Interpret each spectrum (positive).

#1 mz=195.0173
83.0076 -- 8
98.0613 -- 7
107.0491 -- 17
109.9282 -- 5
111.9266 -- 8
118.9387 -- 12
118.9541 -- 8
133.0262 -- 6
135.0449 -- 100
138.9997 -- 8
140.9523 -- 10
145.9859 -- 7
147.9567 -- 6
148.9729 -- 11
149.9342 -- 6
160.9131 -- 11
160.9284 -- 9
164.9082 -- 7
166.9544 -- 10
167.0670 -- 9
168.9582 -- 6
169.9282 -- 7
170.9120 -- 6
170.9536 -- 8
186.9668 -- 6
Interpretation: Reads as inorganic or metal-containing ion. Eluted at 1.4 min.

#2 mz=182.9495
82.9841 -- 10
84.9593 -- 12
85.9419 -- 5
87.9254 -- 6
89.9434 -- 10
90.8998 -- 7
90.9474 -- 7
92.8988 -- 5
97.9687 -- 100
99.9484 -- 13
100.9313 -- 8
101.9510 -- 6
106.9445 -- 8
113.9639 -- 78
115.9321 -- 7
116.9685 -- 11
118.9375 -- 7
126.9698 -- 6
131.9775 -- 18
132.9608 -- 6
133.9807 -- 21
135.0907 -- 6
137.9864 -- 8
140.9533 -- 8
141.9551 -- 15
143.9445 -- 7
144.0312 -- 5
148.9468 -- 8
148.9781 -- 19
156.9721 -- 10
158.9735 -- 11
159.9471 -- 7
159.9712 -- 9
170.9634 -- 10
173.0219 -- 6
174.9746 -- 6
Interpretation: Reads as inorganic or metal-containing ion. Eluted at 1.6 min.

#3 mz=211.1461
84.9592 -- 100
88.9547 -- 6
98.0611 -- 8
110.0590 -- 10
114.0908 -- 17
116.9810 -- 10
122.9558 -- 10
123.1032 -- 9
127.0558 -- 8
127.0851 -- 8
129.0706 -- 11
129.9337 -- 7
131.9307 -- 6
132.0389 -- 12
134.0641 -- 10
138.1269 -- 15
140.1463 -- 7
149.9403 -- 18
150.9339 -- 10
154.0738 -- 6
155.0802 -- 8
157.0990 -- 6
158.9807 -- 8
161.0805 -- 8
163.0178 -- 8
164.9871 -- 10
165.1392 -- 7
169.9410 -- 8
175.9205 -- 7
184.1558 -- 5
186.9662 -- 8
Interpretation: Fragments with one fitting formula: 165.1392 C10H17N2+. Eluted at 1.7 min.

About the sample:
MS platform: maXis
Sample: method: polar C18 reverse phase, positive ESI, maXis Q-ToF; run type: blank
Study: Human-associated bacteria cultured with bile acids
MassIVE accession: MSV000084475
